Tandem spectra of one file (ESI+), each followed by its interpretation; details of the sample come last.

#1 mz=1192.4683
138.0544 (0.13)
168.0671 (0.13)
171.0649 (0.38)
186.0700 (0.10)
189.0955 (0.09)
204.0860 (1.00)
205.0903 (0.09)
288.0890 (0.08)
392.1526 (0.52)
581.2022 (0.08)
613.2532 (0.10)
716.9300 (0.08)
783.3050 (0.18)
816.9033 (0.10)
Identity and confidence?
Fragments with one fitting formula: 171.0649 C8H11O4+, 138.0544 C7H8NO2+. RT 112 s.

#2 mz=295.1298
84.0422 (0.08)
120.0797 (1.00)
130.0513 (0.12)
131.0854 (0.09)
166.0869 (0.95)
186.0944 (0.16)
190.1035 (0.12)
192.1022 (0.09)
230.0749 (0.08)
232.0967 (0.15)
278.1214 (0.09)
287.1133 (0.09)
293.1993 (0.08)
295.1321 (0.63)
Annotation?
Neutral losses: C5H7NO3 to 166.0869. Fragments with one fitting formula: 131.0854 C10H11+. RT 118 s.

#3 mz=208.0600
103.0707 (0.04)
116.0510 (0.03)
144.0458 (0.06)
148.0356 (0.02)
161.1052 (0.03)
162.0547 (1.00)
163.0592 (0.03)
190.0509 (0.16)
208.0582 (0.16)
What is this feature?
Ion C10H10NO4+, likely [M+H]+ of C10H9NO4; structure open. This scan alone may not settle the call. RT 119 s.
Peaks:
- 162.0547 = C9H8NO2+ loss of CH2O2
- 208.0582 = precursor

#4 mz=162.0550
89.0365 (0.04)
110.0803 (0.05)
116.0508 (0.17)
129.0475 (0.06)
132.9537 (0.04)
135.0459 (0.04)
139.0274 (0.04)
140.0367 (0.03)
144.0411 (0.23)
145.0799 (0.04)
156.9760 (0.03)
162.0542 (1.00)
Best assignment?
Composition C9H8NO2+; not identified further. Possibly formed in the source. RT 119 s.

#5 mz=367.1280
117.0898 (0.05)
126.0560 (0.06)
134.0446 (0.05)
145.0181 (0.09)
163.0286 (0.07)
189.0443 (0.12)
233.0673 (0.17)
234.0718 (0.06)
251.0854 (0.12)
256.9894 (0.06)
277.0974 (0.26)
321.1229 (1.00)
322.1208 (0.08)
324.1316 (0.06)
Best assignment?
Best ion formula, uncertain: C20H19N2O5+. This scan alone may not settle the call. RT 126 s.
Peaks:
- 134.0446 = C4H8NO4+
- 233.0673 = C12H11NO4+•
- 321.1229 = C19H17N2O3+ loss of CH2O2

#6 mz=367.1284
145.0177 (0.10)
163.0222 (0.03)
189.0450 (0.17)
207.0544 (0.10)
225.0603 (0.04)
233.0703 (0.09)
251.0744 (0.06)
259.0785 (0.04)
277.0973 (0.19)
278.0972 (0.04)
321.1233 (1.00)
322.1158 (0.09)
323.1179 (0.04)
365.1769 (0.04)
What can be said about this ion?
Best ion formula, uncertain: C20H19N2O5+. This scan alone may not settle the call. RT 127 s.
Peaks:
- 207.0544 = C13H7N2O+ loss of C7H12O4
- 233.0703 = C15H9N2O+ loss of C5H10O4
- 277.0973 = C17H13N2O2+ loss of C3H6O3
- 321.1233 = C19H17N2O3+ loss of CH2O2

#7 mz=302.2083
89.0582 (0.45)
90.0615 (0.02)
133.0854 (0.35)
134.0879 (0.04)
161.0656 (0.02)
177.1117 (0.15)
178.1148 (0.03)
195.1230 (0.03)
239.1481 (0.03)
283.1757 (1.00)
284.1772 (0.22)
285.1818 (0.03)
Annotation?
Best ion formula, uncertain: C14H28N3O4+. This scan alone may not settle the call. Much of the strong signal is not assigned to this ion. RT 127 s.

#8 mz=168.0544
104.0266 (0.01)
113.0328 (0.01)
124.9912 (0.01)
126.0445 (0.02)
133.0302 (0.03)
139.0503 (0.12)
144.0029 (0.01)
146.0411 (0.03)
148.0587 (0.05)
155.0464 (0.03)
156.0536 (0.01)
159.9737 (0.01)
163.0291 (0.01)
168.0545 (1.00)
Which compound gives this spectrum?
Neutral losses: C2H2O to 126.0445. Fragments with one fitting formula: 139.0503 C6H7N2O2+. RT 128 s.

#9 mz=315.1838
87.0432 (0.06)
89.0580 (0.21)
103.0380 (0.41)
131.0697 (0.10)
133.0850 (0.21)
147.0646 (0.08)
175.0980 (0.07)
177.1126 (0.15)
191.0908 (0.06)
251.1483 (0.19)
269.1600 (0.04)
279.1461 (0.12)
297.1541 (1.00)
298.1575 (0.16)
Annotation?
Probably not a sample metabolite as such: magnesium adduct ion, MgC15H31O3S+. RT 128 s.

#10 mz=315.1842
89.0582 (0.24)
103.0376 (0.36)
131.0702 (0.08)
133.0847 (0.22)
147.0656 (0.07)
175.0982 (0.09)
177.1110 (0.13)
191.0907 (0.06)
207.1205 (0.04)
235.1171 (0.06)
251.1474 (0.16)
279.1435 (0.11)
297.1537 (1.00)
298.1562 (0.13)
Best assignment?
Probably not a sample metabolite as such: magnesium adduct ion, MgC15H31O3S+. RT 129 s.

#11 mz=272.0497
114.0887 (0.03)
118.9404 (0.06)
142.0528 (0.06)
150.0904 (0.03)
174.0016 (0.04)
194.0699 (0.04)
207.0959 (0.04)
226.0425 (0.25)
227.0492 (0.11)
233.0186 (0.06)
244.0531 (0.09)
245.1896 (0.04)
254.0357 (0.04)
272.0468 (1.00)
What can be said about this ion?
Best ion formula, uncertain: C13H10N3O2S+. This scan alone may not settle the call. RT 131 s.

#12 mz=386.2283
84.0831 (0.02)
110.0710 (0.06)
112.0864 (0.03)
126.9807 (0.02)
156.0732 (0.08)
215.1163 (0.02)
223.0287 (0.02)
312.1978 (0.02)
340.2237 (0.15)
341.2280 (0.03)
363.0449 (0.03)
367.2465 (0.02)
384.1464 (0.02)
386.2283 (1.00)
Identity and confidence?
Fragments with one fitting formula: 112.0864 C5H10N3+, 110.0710 C5H8N3+. Commonly read as 110.0710 (histidine immonium), though other structures fit. RT 133 s.

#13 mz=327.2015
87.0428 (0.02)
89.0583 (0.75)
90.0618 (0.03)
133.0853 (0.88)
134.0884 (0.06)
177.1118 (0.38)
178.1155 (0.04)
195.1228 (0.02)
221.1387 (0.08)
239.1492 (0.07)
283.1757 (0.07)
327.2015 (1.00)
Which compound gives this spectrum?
[M+H]+ of C14H30O8: heptaethylene glycol, OCCOCCOCCOCCOCCOCCOCCO. This scan alone may not settle the call. RT 139 s.
Candidates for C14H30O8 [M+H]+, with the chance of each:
- heptaethylene glycol, OCCOCCOCCOCCOCCOCCOCCO, p=0.92
- other, p=0.08
Peaks:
- 133.0853 = C6H13O3+ from *CCOCCOCCO
- 327.2015 = precursor

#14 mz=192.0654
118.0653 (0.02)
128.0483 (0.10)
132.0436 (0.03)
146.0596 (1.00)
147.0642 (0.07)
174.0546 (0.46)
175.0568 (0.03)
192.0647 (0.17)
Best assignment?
Likely (2-oxo-2,3-dihydro-1H-indol-3-yl)acetic acid, O=C(O)CC1C(O)=Nc2ccccc21 (C10H9NO3, [M+H]+). RT 143 s.
Candidates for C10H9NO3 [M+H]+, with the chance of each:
- (2-oxo-2,3-dihydro-1H-indol-3-yl)acetic acid, O=C(O)CC1C(O)=Nc2ccccc21, p=0.78
- 4-hydroxy-1,2-dihydroquinoline-2-carboxylic acid, O=C(O)C1C=C(O)c2ccccc2N1, p=0.03
- other, p=0.19
Peaks:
- 128.0483 = C9H6N+ loss of CH2O2 + H2O
- 146.0596 = C9H8NO+ loss of CH2O2
- 174.0546 = C10H8NO2+ loss of H2O
- 192.0647 = precursor

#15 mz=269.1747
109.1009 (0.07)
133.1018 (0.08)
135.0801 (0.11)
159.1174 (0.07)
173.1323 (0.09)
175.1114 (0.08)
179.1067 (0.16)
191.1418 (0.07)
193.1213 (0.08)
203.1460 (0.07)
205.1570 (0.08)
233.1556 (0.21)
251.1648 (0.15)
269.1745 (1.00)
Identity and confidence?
Composition C15H25O4+; not identified further. This scan alone may not settle the call. RT 143 s.

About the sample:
Organism or sample type: Homo sapiens
MS platform: maXis impact HD
Study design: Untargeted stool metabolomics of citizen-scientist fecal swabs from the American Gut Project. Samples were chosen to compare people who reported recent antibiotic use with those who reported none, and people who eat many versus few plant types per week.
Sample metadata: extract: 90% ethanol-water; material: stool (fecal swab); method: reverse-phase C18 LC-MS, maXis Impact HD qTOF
Dataset: American Gut Phase 1 - Metabolomics
Keywords: human, stool, fecal, metabolome
